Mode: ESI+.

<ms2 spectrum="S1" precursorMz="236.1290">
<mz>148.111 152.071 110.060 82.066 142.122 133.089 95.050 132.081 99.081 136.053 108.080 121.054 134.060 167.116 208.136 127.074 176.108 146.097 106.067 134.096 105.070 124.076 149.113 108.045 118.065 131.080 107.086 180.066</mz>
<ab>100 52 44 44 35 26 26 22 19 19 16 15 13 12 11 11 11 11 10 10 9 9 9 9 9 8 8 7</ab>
<annotation>"" "C8H10NO2+" "C6H8NO+" "C5H8N+" "" "" "C6H7O+" "C9H10N+" "C6H11O+" "C8H8O2+•" "" "" "C8H8NO+" "" "" "" "C11H14NO+" "C10H12N+" "" "C9H12N+" "C8H9+" "C7H10NO+" "" "C6H6NO+" "C8H8N+" "" "C8H11+" "C9H10NO3+"</annotation>
</ms2>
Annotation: C13H18NO3+; most likely C13H17NO3 as [M+H]+. No structure assigned. Retention 4.8 min.

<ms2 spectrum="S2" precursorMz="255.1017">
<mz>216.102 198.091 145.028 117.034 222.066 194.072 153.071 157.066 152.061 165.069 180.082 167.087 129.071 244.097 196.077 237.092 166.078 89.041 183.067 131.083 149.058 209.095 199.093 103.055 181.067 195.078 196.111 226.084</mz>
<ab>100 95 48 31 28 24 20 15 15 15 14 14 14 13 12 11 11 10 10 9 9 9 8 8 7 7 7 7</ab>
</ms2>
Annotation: Neutral losses: H2O to 237.092. By mass alone: 129.071 C10H9+. No confident formula. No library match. Retention 5.4 min.

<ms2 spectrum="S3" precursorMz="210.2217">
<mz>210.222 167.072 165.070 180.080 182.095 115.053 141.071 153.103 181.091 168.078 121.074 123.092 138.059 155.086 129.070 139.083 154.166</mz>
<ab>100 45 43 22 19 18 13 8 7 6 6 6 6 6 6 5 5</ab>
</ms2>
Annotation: No confident formula. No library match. Retention 4.9 min.

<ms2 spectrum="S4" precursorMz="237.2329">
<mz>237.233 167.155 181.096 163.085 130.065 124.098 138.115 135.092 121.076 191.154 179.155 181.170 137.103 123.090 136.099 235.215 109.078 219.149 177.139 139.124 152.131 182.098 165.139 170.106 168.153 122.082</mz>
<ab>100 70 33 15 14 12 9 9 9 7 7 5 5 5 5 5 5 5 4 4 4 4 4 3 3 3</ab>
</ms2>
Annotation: By mass alone: 167.155 C10H19N2+, 165.139 C10H17N2+. No confident formula. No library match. Retention 5.2 min.

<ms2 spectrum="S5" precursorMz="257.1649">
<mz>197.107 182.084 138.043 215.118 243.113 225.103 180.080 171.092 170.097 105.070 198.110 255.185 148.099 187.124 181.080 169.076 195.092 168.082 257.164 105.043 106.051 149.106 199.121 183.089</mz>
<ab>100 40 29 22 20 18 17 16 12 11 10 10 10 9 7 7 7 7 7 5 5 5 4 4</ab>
<annotation>"C13H13N2+" "C12H10N2+•" "" "C13H15N2O+" "" "" "" "C11H11N2+" "C12H12N+" "C8H9+" "" "" "" "C12H15N2+" "" "C11H9N2+" "C13H11N2+" "C12H10N+" "C16H21N2O+ precursor" "" "" "" "" ""</annotation>
</ms2>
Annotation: C16H21N2O+; most likely C16H20N2O as [M+H]+. No structure assigned. Retention 5.1 min.
Candidates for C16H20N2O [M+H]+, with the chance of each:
  1-propoxy-1,2,3,4-tetrahydroacridin-9-amine, CCCOC1CCCc2nc3ccccc3c(N)c21: 0.08
  9-(propylamino)-1,2,3,4-tetrahydroacridin-1-ol, CCCNc1c2c(nc3ccccc13)CCCC2O: 0.04
  something else: 0.88

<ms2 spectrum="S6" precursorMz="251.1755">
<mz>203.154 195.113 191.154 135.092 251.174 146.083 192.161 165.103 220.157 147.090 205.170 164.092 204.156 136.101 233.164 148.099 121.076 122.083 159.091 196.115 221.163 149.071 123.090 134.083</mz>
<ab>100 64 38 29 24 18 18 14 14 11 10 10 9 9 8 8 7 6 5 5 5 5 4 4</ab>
<annotation>"C13H19N2+" "C10H15N2O2+" "C12H19N2+" "C8H11N2+" "C14H23N2O2+ precursor" "C9H10N2+•" "C12H20N2+•" "C9H13N2O+" "C13H20N2O+•" "" "C13H21N2+" "" "" "" "C14H21N2O+" "" "C7H9N2+" "" "" "" "" "C8H9N2O+" "" ""</annotation>
</ms2>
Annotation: C14H23N2O2+; most likely C14H22N2O2 as [M+H]+. No structure assigned. Retention 4.9 min.

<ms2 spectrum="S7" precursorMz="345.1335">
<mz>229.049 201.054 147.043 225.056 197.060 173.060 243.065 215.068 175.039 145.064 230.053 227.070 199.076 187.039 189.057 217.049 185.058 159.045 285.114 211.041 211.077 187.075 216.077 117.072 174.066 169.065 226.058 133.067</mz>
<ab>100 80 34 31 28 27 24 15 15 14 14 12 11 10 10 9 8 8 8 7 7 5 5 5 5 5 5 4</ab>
<annotation>"C13H9O4+" "C12H9O3+" "C9H7O2+" "C14H9O3+" "C13H9O2+" "C11H9O2+" "C14H11O4+" "" "C10H7O3+" "" "" "C14H11O3+" "C13H11O2+" "C11H7O3+" "" "C12H9O4+" "" "C10H7O2+" "" "" "" "C12H11O2+" "" "" "" "C12H9O+" "" ""</annotation>
</ms2>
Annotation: C19H21O6+; most likely C19H20O6 as [M+H]+. No structure assigned. Retention 5.4 min.

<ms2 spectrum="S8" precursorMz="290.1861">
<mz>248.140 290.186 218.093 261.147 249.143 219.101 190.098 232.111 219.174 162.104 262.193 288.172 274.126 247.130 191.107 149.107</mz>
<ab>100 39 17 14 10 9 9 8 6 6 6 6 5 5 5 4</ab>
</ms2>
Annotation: Neutral losses: C3H6 to 248.140. Tentative formulas, best first: C16H24N3O2+ 0.47. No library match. Retention 5.3 min.

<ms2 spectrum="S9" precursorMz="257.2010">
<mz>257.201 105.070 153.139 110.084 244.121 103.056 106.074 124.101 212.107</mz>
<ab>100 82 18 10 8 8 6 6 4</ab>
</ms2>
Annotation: By mass alone: 153.139 C9H17N2+, 105.070 C8H9+. Tentative formulas, best first: C17H25N2+ 0.24. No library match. Retention 4.8 min.

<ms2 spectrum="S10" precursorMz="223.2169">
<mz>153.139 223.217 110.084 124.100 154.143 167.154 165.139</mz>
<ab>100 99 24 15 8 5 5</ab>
<annotation>"C9H17N2+" "C14H27N2+ precursor" "" "" "" "C10H19N2+" "C10H17N2+"</annotation>
</ms2>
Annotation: C14H27N2+; most likely C14H26N2 as [M+H]+. No structure assigned. Retention 4.9 min.

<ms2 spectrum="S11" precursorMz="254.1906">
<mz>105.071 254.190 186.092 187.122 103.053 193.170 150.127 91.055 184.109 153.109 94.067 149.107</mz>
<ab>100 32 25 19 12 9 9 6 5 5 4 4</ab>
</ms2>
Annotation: By mass alone: 150.127 C10H16N+, 105.071 C8H9+. Tentative formulas, best first: C18H24N+ 0.18. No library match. Retention 5.0 min.

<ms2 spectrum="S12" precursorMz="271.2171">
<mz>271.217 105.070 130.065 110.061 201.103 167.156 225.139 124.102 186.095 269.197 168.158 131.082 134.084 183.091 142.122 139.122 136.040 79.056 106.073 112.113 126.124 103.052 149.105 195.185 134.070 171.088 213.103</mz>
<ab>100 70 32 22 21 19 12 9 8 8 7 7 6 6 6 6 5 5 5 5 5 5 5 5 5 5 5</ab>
<annotation>"C18H27N2+ precursor" "C8H9+" "C9H8N+" "" "" "" "" "" "" "" "" "" "" "" "" "C8H15N2+" "" "" "" "C7H14N+" "" "" "" "" "" "" ""</annotation>
</ms2>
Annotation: Ion formula probably C18H27N2+. Retention 5.1 min.

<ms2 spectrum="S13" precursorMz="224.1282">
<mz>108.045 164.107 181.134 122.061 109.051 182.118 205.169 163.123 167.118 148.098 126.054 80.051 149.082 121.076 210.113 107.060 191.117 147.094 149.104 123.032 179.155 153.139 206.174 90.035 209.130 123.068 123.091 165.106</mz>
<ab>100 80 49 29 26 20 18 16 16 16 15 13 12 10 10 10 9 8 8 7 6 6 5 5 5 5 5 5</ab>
<annotation>"" "C10H14NO+" "" "" "" "C10H16NO2+" "" "" "" "" "" "" "" "" "C11H16NO3+" "" "" "" "" "" "" "" "" "" "" "" "" ""</annotation>
</ms2>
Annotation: Ion formula probably C12H18NO3+. This ion alone may not settle the call. Retention 5.1 min.

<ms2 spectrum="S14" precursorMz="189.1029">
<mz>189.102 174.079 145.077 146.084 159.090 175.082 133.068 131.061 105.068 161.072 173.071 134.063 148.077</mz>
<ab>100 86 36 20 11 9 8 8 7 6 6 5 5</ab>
<annotation>"C11H13N2O+ precursor" "C10H10N2O+•" "C9H9N2+" "C9H10N2+•" "" "" "" "C8H7N2+" "" "C9H9N2O+" "C10H9N2O+" "" "C9H10NO+"</annotation>
</ms2>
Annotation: Ion formula probably C11H13N2O+. Retention 5.5 min.

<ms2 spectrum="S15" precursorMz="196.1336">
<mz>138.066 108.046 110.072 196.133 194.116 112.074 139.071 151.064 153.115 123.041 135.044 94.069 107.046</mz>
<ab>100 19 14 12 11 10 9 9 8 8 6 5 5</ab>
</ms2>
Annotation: By mass alone: 138.066 C6H8N3O+. No confident formula. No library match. Retention 4.9 min.

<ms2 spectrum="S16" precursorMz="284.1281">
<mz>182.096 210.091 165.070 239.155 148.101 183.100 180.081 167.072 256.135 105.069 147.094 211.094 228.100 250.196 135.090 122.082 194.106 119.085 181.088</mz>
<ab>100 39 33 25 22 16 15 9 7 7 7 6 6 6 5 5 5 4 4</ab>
<annotation>"C13H12N+" "C14H12NO+" "C13H9+" "" "" "" "C13H10N+" "" "" "C8H9+" "" "" "" "" "" "" "" "C9H11+" ""</annotation>
</ms2>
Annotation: Ion formula probably C17H18NO3+. This ion alone may not settle the call. Retention 5.3 min.

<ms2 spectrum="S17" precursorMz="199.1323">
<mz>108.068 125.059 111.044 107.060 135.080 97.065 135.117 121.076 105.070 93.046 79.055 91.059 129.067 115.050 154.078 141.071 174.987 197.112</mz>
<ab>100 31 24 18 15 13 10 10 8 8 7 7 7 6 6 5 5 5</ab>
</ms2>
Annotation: Composition C11H19O3+; not identified further. This scan alone may not settle the call. Retention 5.3 min.

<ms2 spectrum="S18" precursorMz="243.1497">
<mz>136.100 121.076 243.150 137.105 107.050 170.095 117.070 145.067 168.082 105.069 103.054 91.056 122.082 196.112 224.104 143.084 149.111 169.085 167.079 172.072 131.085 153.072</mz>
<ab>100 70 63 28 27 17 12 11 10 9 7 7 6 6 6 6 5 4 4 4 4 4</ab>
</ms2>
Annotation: Tentative formulas, best first: C15H19N2O+ 0.60. If right, neutral C15H18N2O, [M+H]+. Assuming C15H19N2O+: fragments: 196.112 C14H14N+, 168.082 C12H10N+, 131.085 C10H11+, 121.076 C7H9N2+, 117.070 C9H9+, 107.050 C7H7O+, 103.054 C8H7+. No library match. Retention 5.0 min.

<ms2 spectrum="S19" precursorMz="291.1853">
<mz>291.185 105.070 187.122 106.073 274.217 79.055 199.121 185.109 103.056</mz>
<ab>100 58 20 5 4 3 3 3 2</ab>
<annotation>"C20H23N2+ precursor" "C8H9+" "C12H15N2+" "" "" "C6H7+" "" "" ""</annotation>
</ms2>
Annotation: Composition C20H23N2+; not identified further. This scan alone may not settle the call. Retention 5.0 min.
Candidates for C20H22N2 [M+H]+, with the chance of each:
  4-phenyl-1-(2-phenylethyl)piperidine-4-carbonitrile, N#CC1(c2ccccc2)CCN(CCc2ccccc2)CC1: 0.15
  something else: 0.85

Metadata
Source given for the study: food metagenome
Acquired on: maXis
Preparation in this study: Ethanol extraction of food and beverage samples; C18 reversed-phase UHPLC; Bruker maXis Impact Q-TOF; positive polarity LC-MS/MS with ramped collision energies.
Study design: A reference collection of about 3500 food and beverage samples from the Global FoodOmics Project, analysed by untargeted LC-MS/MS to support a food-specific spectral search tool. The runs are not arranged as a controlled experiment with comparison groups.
This injection: material: food and beverage; method: C18 RP-UHPLC, Bruker maXis Impact Q-TOF, positive mode LC-MS/MS; extract: ethanol
Dataset: Global Foodomics dataset 3500
Tags: food
